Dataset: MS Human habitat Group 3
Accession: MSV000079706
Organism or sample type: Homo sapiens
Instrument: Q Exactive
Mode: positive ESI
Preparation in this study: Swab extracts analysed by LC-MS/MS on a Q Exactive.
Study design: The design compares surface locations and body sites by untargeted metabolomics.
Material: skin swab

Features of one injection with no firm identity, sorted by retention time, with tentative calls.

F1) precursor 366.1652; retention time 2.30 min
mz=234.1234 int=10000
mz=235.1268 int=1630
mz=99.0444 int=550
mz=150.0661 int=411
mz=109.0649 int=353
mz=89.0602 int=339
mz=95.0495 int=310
Ion formula probably C17H24N3O6+. The call may need more than this one scan.
Annotated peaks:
234.1234 C12H16N3O2+
150.0661 C7H8N3O+
99.0444 C5H7O2+

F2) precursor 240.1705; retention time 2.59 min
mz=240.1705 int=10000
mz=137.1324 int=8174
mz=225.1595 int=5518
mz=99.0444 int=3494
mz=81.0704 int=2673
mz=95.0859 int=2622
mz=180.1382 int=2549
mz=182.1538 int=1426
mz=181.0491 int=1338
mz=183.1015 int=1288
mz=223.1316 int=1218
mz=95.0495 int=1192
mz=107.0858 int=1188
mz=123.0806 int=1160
Ion formula probably C12H22N3O2+. Another ion of the same compound would help confirm this.
Annotated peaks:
240.1705 precursor
182.1538 C11H20NO+ (loss of CH2N2O)
180.1382 C11H18NO+ (loss of CH4N2O)
137.1324 C10H17+
123.0806 C8H11O+
107.0858 C8H11+
99.0444 C5H7O2+
95.0859 C7H11+
95.0495 C6H7O+
81.0704 C6H9+

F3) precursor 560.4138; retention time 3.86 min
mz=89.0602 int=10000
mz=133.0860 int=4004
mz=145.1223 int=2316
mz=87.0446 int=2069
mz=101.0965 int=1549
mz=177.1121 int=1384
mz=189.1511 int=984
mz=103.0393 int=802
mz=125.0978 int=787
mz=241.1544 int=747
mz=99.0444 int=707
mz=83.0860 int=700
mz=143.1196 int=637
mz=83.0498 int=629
Tentative formulas, best first: C30H58NO8+, score 0.50. Under C30H58NO8+: assigned ions: 145.1223 C8H17O2+, 103.0393 C4H7O3+, 101.0965 C6H13O+, 99.0444 C5H7O2+, 87.0446 C4H7O2+, 83.0860 C6H11+, 83.0498 C5H7O+.

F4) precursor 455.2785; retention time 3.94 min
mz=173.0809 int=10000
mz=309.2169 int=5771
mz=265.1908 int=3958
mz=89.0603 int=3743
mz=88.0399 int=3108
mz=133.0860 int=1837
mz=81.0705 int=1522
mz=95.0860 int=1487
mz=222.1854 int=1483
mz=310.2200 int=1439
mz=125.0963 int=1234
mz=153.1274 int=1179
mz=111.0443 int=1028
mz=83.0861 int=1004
Small ions: 153.1274 C10H17O+, 125.0963 C8H13O+, 111.0443 C6H7O2+, 95.0860 C7H11+, 89.0603 C4H9O2+, 88.0399 C3H6NO2+, 83.0861 C6H11+, 81.0705 C6H9+. Commonly read as 89.0603 (polyethylene glycol unit), though other structures fit.

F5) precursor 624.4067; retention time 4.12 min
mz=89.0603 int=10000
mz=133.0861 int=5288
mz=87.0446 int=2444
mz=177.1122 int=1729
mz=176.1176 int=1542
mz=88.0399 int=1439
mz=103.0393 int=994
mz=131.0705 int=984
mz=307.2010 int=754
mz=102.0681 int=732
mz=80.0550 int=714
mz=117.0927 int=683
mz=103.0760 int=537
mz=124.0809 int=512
Small ions: 131.0705 C6H11O3+, 103.0760 C5H11O2+, 103.0393 C4H7O3+, 89.0603 C4H9O2+, 88.0399 C3H6NO2+, 87.0446 C4H7O2+. Commonly read as 89.0603 (polyethylene glycol unit), though other structures fit.

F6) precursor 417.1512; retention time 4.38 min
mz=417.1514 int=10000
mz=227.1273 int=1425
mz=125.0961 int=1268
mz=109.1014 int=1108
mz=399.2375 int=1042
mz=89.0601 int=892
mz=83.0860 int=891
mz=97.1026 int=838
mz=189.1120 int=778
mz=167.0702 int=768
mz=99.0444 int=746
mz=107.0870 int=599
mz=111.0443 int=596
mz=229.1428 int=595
C20H26NaO8+; most likely C20H26O8 as [M+Na]+. No structure assigned. Another ion of the same compound would help confirm this.
Annotated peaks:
417.1514 precursor
229.1428 C12H21O4+
227.1273 C12H19O4+
189.1120 C9H17O4+
167.0702 C9H11O3+
125.0961 C8H13O+
111.0443 C6H7O2+
109.1014 C8H13+
99.0444 C5H7O2+
89.0601 C4H9O2+
83.0860 C6H11+

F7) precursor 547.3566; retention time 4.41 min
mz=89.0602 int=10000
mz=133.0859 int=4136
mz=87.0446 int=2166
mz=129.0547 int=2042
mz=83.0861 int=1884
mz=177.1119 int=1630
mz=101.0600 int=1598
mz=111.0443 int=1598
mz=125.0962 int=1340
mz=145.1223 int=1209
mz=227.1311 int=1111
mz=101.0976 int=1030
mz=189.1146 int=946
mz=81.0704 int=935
Small ions: 145.1223 C8H17O2+, 129.0547 C6H9O3+, 125.0962 C8H13O+, 111.0443 C6H7O2+, 101.0600 C5H9O2+, 89.0602 C4H9O2+, 87.0446 C4H7O2+, 83.0861 C6H11+, 81.0704 C6H9+. Commonly read as 89.0602 (polyethylene glycol unit), though other structures fit.

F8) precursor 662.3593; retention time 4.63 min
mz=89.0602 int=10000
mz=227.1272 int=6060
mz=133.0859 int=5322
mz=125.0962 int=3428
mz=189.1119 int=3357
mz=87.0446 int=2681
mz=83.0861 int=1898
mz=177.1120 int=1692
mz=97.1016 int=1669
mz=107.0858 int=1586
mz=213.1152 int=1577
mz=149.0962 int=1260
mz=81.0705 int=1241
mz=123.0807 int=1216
Tentative formulas, best first: C28H56NO16+, score 0.47. Small ions: 149.0962 C10H13O+, 125.0962 C8H13O+, 123.0807 C8H11O+, 107.0858 C8H11+, 97.1016 C7H13+, 89.0602 C4H9O2+, 87.0446 C4H7O2+, 83.0861 C6H11+, 81.0705 C6H9+. Commonly read as 89.0602 (polyethylene glycol unit), though other structures fit.

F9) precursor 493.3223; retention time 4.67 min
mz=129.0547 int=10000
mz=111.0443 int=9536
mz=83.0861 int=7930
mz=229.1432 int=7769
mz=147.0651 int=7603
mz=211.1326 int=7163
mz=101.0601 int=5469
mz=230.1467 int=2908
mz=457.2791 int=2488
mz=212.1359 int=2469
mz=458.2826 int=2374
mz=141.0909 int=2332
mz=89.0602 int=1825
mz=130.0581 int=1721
Small ions: 129.0547 C6H9O3+, 111.0443 C6H7O2+, 101.0601 C5H9O2+, 89.0602 C4H9O2+, 83.0861 C6H11+. Commonly read as 89.0602 (polyethylene glycol unit), though other structures fit.

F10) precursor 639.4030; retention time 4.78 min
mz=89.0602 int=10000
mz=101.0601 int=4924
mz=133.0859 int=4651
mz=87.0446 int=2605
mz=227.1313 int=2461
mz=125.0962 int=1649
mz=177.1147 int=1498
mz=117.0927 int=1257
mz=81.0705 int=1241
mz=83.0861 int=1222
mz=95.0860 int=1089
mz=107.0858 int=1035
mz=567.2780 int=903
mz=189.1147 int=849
Small ions: 125.0962 C8H13O+, 107.0858 C8H11+, 101.0601 C5H9O2+, 95.0860 C7H11+, 89.0602 C4H9O2+, 87.0446 C4H7O2+, 83.0861 C6H11+, 81.0705 C6H9+. Commonly read as 89.0602 (polyethylene glycol unit), though other structures fit.

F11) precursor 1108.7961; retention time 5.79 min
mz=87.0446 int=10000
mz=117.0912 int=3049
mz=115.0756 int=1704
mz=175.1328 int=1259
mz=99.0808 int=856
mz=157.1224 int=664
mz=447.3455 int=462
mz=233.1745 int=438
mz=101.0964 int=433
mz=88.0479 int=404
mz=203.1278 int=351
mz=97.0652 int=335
Small ions: 157.1224 C9H17O2+, 117.0912 C6H13O2+, 115.0756 C6H11O2+, 99.0808 C6H11O+, 87.0446 C4H7O2+.

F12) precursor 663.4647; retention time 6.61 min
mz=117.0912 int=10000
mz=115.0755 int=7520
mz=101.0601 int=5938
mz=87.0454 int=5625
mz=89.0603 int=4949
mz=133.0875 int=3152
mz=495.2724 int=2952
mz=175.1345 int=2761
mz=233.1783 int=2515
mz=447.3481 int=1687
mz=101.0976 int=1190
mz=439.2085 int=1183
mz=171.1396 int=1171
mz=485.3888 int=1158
Small ions: 117.0912 C6H13O2+, 115.0755 C6H11O2+, 101.0601 C5H9O2+, 89.0603 C4H9O2+. Commonly read as 89.0603 (polyethylene glycol unit), though other structures fit.

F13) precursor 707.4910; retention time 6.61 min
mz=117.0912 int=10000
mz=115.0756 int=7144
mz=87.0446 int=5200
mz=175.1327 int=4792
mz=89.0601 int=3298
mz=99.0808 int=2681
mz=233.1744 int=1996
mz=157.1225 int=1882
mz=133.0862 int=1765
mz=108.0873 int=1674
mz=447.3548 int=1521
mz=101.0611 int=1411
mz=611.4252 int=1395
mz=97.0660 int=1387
Small ions: 157.1225 C9H17O2+, 117.0912 C6H13O2+, 115.0756 C6H11O2+, 99.0808 C6H11O+, 89.0601 C4H9O2+, 87.0446 C4H7O2+. Commonly read as 89.0601 (polyethylene glycol unit), though other structures fit.

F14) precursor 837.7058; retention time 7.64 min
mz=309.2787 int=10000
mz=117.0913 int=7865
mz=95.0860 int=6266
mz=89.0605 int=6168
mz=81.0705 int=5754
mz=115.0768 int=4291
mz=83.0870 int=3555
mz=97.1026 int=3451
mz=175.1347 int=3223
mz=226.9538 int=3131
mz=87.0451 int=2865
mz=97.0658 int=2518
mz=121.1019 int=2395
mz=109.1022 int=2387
Small ions: 121.1019 C9H13+, 117.0913 C6H13O2+, 95.0860 C7H11+, 89.0605 C4H9O2+, 81.0705 C6H9+. Commonly read as 89.0605 (polyethylene glycol unit), though other structures fit.

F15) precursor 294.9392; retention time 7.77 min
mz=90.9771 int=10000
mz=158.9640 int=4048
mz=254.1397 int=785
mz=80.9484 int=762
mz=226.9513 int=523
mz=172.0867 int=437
Likely inorganic or metal-containing ion.
